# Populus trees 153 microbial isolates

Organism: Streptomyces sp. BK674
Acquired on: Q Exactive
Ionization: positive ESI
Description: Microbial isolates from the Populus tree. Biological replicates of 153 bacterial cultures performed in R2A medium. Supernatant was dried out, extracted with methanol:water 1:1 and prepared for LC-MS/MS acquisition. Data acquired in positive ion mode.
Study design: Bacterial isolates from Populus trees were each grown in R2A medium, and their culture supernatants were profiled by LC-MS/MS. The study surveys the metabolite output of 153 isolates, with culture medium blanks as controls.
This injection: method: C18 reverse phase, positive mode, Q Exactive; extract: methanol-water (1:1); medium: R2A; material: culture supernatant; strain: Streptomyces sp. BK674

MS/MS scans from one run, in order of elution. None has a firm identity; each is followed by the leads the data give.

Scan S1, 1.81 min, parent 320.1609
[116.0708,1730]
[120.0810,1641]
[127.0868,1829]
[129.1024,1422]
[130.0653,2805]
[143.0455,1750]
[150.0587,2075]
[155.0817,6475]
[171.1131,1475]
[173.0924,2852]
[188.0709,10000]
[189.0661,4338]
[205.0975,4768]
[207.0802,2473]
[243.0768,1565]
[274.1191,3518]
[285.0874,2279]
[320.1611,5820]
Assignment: Losses from the precursor: C2H6O to 274.1191. Peaks explained: 188.0709 C11H10NO2+, 155.0817 C7H11N2O2+. Ion formula probably C16H22N3O4+.
Chance of each structure for C16H21N3O4 [M+H]+: Pro-Gly-Phe, O=C(CNC(=O)C1CCCN1)NC(Cc1ccccc1)C(=O)O, p=13%; none of these, p=87%

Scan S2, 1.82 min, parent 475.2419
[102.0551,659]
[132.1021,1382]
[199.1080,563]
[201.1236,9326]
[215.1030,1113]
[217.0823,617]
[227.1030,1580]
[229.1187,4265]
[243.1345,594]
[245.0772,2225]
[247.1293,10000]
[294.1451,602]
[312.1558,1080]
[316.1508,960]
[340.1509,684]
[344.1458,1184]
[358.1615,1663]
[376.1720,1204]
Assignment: Ion formula probably C20H35N4O9+. This scan alone may not settle the call.

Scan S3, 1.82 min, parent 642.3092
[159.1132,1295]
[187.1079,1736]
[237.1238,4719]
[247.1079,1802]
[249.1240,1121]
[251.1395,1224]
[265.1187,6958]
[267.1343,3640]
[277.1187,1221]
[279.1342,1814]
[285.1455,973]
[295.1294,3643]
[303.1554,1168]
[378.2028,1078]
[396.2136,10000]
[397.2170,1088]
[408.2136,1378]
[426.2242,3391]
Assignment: Low-mass fragments fit 159.1132 C7H15N2O2+. Formula: undetermined. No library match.
